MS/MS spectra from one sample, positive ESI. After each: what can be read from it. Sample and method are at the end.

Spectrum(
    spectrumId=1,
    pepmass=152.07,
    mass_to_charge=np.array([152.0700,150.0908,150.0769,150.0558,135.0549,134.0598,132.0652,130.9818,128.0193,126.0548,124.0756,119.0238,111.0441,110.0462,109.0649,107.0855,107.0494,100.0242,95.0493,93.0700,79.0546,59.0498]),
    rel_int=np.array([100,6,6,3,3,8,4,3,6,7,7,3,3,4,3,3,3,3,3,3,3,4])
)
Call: Low-mass fragments fit 132.0652 C5H10NO3+, 111.0441 C6H7O2+, 109.0649 C7H9O+, 107.0494 C7H7O+, 95.0493 C6H7O+, 93.0700 C7H9+, 79.0546 C6H7+, 59.0498 C3H7O+. Retention 234 s.

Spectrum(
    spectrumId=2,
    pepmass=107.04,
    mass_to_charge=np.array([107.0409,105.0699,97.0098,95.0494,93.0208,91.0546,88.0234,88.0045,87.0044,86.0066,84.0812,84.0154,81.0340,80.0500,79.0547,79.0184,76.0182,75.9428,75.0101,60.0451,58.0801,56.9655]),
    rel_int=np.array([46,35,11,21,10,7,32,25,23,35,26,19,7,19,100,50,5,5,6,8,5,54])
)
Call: Low-mass fragments fit 60.0451 C2H6NO+. Retention 247 s.

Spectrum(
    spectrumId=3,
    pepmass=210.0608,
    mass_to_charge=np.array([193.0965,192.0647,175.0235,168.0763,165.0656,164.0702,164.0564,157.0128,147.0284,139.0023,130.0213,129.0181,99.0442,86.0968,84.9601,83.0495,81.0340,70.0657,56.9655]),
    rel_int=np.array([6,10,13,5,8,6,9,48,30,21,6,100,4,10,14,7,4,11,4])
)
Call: Low-mass fragments fit 70.0657 C4H8N+. Retention 235 s.

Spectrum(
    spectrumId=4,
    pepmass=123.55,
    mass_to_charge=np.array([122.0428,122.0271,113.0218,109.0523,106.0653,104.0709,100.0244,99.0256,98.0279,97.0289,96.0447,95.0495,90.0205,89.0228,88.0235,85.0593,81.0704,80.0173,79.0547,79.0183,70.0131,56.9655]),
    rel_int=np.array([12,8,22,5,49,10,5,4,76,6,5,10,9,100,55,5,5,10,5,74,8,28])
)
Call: No annotation. Retention 217 s.

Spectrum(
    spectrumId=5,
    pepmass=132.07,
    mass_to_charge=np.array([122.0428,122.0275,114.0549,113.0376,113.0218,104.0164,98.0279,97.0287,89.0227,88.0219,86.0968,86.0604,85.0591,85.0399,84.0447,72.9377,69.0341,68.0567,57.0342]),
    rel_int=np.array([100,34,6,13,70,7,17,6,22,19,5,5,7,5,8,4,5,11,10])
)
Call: No annotation. Retention 220 s.

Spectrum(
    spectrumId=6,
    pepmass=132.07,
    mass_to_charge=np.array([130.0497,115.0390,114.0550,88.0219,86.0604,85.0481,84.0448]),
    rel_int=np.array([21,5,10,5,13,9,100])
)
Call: Unknown. Retention 243 s.

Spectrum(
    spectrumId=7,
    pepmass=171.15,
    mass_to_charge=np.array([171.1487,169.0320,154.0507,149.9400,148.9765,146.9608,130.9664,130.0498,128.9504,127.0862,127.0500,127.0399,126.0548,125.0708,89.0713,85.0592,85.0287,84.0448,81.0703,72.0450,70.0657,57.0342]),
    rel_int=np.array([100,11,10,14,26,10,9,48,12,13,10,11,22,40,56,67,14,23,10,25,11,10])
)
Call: Low-mass fragments fit 89.0713 C3H9N2O+, 84.0448 C4H6NO+, 81.0703 C6H9+, 72.0450 C3H6NO+, 70.0657 C4H8N+, 57.0342 C3H5O+. Often a marker: 84.0448 (glutamate or glutamine fragment), 70.0657 (proline immonium); isomers are possible. Retention 247 s.

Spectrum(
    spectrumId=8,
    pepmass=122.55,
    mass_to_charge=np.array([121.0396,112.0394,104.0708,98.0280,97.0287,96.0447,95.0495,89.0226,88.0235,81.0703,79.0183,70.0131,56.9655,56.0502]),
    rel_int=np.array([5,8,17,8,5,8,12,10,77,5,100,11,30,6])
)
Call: No confident match or formula. Retention 250 s.

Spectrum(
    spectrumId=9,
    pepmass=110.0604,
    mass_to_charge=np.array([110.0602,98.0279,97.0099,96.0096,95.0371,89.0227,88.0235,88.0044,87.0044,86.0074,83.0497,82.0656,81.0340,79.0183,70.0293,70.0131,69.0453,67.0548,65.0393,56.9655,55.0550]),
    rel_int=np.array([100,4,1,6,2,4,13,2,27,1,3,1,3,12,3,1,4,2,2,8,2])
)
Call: Low-mass fragments fit 83.0497 C5H7O+, 82.0656 C5H8N+, 81.0340 C5H5O+, 79.0183 C5H3O+, 70.0293 C3H4NO+, 69.0453 C3H5N2+, 67.0548 C5H7+, 65.0393 C5H5+, 55.0550 C4H7+. Retention 229 s.

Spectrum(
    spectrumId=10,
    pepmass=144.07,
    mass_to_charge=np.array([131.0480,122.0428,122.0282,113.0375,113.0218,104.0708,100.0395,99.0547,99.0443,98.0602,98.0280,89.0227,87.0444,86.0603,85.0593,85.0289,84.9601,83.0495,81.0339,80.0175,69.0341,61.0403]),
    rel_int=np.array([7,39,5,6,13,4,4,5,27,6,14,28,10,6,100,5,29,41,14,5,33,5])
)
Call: No confident match or formula. Retention 217 s.

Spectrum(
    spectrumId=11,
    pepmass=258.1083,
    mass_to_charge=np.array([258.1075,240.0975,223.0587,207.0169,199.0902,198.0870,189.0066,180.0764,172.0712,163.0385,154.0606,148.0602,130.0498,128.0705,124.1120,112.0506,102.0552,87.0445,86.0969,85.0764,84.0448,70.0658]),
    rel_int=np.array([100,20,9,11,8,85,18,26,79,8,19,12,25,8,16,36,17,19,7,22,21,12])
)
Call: Low-mass fragments fit 130.0498 C5H8NO3+, 124.1120 C8H14N+, 112.0506 C4H6N3O+, 102.0552 C4H8NO2+, 87.0445 C4H7O2+, 86.0969 C5H12N+, 85.0764 C4H9N2+, 84.0448 C4H6NO+, 70.0658 C4H8N+. Often a marker: 84.0448 (glutamate or glutamine fragment); isomers are possible. Retention 241 s.

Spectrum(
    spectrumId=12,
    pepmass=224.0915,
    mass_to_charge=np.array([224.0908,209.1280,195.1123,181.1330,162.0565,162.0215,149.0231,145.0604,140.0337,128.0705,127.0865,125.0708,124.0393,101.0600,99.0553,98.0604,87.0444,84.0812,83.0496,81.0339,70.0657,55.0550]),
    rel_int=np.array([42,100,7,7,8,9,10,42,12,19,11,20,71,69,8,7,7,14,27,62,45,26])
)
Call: Low-mass fragments fit 101.0600 C5H9O2+, 99.0553 C4H7N2O+, 98.0604 C5H8NO+, 87.0444 C4H7O2+, 84.0812 C5H10N+, 83.0496 C5H7O+, 81.0339 C5H5O+, 70.0657 C4H8N+, 55.0550 C4H7+. Often a marker: 70.0657 (proline immonium); isomers are possible. Retention 230 s.

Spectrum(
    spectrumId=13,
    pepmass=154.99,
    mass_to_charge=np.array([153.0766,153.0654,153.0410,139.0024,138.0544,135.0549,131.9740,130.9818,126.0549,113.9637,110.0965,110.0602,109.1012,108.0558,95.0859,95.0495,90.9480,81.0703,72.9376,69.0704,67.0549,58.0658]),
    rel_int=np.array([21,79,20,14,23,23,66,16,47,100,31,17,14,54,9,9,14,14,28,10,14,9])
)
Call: Probably not a sample metabolite as such: iron adduct ion, FeC4H7N2O+. A better scan would help confirm this. Retention 240 s.

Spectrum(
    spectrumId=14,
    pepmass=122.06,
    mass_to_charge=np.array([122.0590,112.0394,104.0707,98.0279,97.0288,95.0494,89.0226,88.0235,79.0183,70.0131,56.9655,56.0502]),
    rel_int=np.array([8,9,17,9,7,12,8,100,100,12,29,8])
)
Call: Low-mass fragments fit 95.0494 C6H7O+, 79.0183 C5H3O+, 56.0502 C3H6N+. Retention 248 s.

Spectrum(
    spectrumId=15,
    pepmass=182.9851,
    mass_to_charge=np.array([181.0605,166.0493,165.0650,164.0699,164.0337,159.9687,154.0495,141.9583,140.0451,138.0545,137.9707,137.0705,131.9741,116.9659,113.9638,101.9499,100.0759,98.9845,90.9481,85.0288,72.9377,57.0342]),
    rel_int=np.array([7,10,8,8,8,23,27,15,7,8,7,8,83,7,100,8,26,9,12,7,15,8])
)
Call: Reads as inorganic or metal-containing ion. A better scan would help confirm this. Retention 247 s.

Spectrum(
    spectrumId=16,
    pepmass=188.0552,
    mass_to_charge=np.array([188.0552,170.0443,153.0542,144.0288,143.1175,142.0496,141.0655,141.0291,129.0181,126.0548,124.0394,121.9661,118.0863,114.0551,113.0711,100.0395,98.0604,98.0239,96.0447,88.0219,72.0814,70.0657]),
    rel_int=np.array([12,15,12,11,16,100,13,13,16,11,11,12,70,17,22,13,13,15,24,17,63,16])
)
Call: Low-mass fragments fit 142.0496 C6H8NO3+, 141.0291 C5H5N2O3+, 124.0394 C6H6NO2+, 114.0551 C5H8NO2+, 100.0395 C4H6NO2+, 98.0604 C5H8NO+, 98.0239 C4H4NO2+, 96.0447 C5H6NO+, 70.0657 C4H8N+. Often a marker: 70.0657 (proline immonium); isomers are possible. Retention 238 s.

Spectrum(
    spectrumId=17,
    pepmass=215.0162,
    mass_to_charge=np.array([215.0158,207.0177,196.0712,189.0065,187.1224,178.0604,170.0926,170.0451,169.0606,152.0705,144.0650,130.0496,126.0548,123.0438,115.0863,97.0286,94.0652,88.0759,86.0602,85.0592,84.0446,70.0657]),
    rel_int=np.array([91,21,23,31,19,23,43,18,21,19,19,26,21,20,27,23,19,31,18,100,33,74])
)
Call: No annotation. Retention 244 s.

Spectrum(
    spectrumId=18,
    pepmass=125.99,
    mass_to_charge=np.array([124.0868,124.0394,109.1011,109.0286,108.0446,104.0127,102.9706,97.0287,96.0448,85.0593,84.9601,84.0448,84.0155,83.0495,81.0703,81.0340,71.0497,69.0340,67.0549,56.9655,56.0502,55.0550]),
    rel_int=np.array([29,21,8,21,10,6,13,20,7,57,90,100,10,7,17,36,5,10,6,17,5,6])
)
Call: Unknown. Retention 250 s.

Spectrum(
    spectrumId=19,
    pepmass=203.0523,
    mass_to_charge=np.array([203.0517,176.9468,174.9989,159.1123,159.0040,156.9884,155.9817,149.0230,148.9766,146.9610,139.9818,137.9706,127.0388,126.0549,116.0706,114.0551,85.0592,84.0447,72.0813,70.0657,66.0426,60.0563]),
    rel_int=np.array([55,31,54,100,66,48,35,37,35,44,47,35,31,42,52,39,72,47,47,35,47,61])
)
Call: Not annotated. Retention 218 s.

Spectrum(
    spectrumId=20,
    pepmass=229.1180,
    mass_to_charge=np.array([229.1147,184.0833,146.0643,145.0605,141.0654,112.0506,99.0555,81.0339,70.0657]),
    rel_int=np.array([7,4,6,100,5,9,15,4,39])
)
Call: Low-mass fragments fit 145.0605 C5H9N2O3+, 99.0555 C4H7N2O+, 70.0657 C4H8N+. Often a marker: 70.0657 (proline immonium); isomers are possible. Retention 229 s.

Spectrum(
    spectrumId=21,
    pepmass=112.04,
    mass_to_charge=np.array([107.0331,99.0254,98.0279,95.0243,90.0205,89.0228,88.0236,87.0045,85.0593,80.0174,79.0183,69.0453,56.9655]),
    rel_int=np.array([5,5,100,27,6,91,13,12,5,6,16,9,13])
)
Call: Low-mass fragments fit 79.0183 C5H3O+. Retention 223 s.

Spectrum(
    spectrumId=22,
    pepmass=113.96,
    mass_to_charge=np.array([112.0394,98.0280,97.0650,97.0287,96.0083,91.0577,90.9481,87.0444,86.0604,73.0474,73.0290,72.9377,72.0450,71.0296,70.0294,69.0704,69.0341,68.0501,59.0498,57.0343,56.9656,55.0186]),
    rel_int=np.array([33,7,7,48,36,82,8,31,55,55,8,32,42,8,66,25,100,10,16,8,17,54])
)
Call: No confident match or formula. Retention 244 s.

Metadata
Species: Nostoc punctiforme
MS platform: Q Exactive
Preparation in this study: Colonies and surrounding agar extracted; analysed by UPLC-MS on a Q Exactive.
Sample metadata: extract: colony and surrounding agar; strain: ATCC 29133 (PCC 73102); genotype: wild type; medium: BG110 agar (no nitrogen)
Title: Nostoc punctiforme ATCC 29133
